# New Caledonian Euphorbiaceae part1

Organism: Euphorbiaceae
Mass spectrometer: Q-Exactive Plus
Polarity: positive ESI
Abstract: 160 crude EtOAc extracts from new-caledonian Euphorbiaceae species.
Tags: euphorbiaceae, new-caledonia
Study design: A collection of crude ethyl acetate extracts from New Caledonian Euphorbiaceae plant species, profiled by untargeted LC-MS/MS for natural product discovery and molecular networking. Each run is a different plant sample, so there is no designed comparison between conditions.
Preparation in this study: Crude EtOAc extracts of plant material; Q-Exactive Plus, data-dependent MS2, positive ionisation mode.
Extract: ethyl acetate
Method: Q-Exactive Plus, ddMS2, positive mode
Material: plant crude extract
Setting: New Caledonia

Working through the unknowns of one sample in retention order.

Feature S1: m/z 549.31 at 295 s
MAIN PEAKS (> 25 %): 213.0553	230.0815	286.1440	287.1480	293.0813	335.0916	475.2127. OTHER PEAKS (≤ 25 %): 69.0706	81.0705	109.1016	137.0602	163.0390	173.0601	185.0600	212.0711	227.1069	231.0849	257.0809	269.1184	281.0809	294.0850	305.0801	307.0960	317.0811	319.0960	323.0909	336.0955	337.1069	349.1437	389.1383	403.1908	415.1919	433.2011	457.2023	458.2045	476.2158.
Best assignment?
Low-mass fragments fit 137.0602 C8H9O2+, 109.1016 C8H13+. No confident formula. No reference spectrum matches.

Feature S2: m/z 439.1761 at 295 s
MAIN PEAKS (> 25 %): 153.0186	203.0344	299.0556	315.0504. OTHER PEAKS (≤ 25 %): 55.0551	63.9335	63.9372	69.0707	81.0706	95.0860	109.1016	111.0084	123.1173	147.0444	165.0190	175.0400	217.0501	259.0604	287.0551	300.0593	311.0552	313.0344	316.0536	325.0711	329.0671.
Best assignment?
Low-mass fragments fit 95.0860 C7H11+. No confident formula. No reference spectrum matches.

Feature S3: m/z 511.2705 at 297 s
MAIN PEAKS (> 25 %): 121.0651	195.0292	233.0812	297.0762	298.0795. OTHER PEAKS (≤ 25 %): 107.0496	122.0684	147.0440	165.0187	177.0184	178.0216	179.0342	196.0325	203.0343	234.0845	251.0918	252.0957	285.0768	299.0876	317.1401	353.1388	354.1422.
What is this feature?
Low-mass fragments fit 121.0651 C8H9O+, 107.0496 C7H7O+. No confident formula. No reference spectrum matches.

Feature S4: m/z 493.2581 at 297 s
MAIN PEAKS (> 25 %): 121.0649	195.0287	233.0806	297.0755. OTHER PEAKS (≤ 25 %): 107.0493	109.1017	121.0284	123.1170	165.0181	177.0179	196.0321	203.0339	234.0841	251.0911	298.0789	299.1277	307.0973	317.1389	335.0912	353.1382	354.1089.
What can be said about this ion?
Low-mass fragments fit 121.0649 C8H9O+, 107.0493 C7H7O+. No confident formula. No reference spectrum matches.

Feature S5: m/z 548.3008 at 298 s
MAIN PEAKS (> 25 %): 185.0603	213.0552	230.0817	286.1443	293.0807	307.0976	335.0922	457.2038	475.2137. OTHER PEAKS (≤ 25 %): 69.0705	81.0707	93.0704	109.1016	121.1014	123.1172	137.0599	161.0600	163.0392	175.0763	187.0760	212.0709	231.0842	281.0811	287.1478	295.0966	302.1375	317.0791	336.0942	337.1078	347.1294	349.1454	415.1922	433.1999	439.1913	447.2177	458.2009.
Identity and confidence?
Low-mass fragments fit 137.0599 C8H9O2+, 123.1172 C9H15+, 109.1016 C8H13+. No confident formula. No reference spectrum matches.

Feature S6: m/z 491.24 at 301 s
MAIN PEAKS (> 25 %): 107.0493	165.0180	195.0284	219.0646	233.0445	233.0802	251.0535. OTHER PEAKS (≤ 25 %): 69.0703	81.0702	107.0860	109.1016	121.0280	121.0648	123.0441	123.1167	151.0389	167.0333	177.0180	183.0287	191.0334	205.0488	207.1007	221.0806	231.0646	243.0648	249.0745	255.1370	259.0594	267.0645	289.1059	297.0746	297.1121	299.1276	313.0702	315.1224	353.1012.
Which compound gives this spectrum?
Low-mass fragments fit 165.0180 C8H5O4+, 123.1167 C9H15+, 123.0441 C7H7O2+, 121.0648 C8H9O+, 109.1016 C8H13+, 107.0860 C8H11+, 107.0493 C7H7O+, 81.0702 C6H9+, 69.0703 C5H9+. No confident formula. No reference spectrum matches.

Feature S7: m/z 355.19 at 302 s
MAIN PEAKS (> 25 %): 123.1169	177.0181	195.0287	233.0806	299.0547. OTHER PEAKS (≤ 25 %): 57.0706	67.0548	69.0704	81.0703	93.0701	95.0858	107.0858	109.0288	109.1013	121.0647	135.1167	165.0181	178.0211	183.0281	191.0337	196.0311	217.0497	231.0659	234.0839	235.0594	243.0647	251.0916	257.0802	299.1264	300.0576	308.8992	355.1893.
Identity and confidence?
Low-mass fragments fit 165.0181 C8H5O4+, 135.1167 C10H15+, 123.1169 C9H15+, 109.1013 C8H13+, 95.0858 C7H11+, 81.0703 C6H9+, 69.0704 C5H9+. No confident formula. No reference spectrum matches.

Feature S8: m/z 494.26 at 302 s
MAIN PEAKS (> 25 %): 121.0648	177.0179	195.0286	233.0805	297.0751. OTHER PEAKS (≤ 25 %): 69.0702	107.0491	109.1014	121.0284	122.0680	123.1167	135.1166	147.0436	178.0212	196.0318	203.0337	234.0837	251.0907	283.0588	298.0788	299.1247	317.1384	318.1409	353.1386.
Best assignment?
Tentative composition C30H37O6+. What was isolated is the M+1 isotope of that ion.

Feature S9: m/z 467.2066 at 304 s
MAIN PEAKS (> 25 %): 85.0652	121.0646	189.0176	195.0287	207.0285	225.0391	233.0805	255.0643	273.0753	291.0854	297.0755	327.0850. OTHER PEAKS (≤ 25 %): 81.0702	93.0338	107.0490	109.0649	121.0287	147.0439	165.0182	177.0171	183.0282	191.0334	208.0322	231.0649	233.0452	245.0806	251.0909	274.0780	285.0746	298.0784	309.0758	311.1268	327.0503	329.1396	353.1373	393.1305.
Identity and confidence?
Low-mass fragments fit 121.0646 C8H9O+, 109.0649 C7H9O+, 107.0490 C7H7O+, 85.0652 C5H9O+. No confident formula. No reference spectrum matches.

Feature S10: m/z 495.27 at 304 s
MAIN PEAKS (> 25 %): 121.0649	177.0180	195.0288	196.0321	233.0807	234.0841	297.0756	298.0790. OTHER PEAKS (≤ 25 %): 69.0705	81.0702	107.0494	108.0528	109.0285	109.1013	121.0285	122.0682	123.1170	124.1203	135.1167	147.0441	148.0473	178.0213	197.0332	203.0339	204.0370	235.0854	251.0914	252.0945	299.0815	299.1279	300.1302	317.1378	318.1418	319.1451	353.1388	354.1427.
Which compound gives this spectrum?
Low-mass fragments fit 123.1170 C9H15+, 121.0649 C8H9O+, 107.0494 C7H7O+. No confident formula. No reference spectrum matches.

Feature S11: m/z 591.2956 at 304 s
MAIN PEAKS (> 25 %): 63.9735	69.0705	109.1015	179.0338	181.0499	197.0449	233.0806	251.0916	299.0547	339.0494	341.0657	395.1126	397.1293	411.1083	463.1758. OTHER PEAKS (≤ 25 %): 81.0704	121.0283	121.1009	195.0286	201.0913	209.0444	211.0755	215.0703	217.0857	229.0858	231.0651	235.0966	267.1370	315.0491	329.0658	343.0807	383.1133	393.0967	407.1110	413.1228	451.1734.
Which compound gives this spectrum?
Low-mass fragments fit 109.1015 C8H13+, 81.0704 C6H9+. No confident formula. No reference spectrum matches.

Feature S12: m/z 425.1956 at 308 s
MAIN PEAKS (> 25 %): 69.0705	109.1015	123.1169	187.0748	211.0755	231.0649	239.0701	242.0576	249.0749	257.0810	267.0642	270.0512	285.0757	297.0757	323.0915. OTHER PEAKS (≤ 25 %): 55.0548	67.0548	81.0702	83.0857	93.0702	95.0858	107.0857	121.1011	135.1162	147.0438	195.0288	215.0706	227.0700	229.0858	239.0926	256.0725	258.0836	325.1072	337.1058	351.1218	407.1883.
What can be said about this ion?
Low-mass fragments fit 123.1169 C9H15+, 109.1015 C8H13+, 107.0857 C8H11+, 95.0858 C7H11+, 93.0702 C7H9+, 83.0857 C6H11+, 81.0702 C6H9+, 69.0705 C5H9+, 67.0548 C5H7+, 55.0548 C4H7+. No confident formula. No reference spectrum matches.

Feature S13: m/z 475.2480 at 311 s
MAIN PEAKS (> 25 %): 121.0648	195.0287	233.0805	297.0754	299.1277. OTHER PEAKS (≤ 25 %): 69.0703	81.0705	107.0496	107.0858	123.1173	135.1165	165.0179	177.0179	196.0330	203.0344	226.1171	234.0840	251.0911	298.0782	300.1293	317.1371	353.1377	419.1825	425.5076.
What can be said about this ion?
Low-mass fragments fit 135.1165 C10H15+, 123.1173 C9H15+, 121.0648 C8H9O+, 107.0496 C7H7O+. No confident formula. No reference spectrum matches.

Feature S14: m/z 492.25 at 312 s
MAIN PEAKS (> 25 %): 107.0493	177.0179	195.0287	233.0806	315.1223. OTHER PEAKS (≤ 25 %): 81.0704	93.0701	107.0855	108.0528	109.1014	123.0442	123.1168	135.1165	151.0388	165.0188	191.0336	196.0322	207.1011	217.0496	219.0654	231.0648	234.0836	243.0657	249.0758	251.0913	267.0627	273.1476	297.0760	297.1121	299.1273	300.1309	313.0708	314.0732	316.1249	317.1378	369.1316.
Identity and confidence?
Low-mass fragments fit 135.1165 C10H15+, 123.1168 C9H15+, 123.0442 C7H7O2+, 109.1014 C8H13+, 107.0855 C8H11+, 107.0493 C7H7O+, 93.0701 C7H9+, 81.0704 C6H9+. No confident formula. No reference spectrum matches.

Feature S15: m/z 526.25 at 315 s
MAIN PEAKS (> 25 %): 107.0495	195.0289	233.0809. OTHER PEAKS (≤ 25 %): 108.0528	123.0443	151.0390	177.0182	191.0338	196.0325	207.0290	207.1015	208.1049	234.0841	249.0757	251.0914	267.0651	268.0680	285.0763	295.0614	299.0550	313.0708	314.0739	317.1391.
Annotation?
C30H37O8+; most likely C30H36O8 as [M+H]+. No structure assigned. What was isolated is the M+1 isotope of that ion.
